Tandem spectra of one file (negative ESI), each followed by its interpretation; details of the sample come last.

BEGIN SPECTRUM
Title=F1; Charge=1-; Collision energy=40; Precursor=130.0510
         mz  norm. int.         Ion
    88.0401         999  C3H6NO2-
   130.0512          62 precursor
END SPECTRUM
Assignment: C5H8NO3-; most likely C5H9NO3 as [M-H]-. No structure assigned. (p = 0.90). Eluted at 2.2 min.
Ranked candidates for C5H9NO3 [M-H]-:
  N-acetylalanine, CC(=O)NC(C)C(=O)O, p=43%
  N-Acetyl-beta-alanine, CC(=O)NCCC(=O)O, p=21%
  2-(1-hydroxyethenylamino)propanoic acid, C=C(O)NC(C)C(=O)O, p=16%
  not listed, p=20%

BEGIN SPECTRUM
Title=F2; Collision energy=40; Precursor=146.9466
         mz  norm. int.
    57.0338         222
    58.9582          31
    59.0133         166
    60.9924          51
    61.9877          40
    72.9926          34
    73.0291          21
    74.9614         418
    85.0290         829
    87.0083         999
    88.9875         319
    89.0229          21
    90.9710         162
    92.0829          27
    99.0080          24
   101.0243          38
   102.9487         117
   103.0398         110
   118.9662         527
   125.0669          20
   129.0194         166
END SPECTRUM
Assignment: Likely inorganic or metal-containing ion. This scan alone may not settle the call. (p = 0.78) The spectrum may be mixed. Eluted at 2.2 min.

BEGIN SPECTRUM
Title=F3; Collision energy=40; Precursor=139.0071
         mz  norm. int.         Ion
    79.9568          61
    96.9599         999     HO4S-
   139.0073         403 precursor
END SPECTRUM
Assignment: C3H7O4S-; most likely C3H8O4S as [M-H]-. No structure assigned. (p = 0.84). Eluted at 2.2 min.
Ranked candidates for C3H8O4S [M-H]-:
  propan-2-yl hydrogen sulfate, CC(C)OS(=O)(=O)O, p=24%
  propyl hydrogen sulfate, CCCOS(=O)(=O)O, p=21%
  2-hydroxypropane-1-sulfonic acid, CC(O)CS(=O)(=O)O, p=5%
  not listed, p=50%

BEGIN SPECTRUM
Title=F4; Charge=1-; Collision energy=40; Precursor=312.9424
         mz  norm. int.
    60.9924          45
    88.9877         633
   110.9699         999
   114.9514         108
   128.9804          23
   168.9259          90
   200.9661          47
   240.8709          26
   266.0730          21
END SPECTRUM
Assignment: Likely inorganic or metal-containing ion. (p = 0.80). Eluted at 2.3 min.

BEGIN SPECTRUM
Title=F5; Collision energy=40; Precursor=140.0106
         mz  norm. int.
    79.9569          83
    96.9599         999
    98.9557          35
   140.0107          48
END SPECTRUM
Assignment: C3H7O4S-; most likely C3H8O4S as [M-H]-. No structure assigned. The selected precursor is its M+1 isotope peak. (p = 0.77). Eluted at 2.2 min.

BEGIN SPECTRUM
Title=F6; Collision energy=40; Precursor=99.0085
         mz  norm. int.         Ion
    55.0182         108    C3H3O-
    71.0135         157   C3H3O2-
    72.9925         999    C2HO3-
    78.9588          28
    80.9628          68
    99.0085         355 precursor
END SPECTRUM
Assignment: C4H3O3-; most likely C4H4O3 as [M-H]-. No structure assigned. (p = 0.82). Eluted at 2.3 min.
Ranked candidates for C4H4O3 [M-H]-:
  2-hydroxybut-3-ynoic acid, C#CC(O)C(=O)O, p=44%
  2H-oxete-2-carboxylic acid, O=C(O)C1C=CO1, p=5%
  not listed, p=51%

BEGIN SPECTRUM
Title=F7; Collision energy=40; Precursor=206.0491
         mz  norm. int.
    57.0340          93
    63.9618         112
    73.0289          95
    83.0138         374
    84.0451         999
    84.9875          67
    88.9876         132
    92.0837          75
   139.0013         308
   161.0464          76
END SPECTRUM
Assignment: Not annotated. Eluted at 2.3 min.

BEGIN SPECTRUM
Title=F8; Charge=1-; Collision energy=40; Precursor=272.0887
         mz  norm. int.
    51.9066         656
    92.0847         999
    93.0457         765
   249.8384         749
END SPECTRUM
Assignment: Tentative composition C10H14N3O6-. Much of the strong signal is not assigned to this ion. Eluted at 2.2 min.

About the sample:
Sample origin: Canis lupus familiaris
MS platform: Thermo Q Exactive Orbitrap
Run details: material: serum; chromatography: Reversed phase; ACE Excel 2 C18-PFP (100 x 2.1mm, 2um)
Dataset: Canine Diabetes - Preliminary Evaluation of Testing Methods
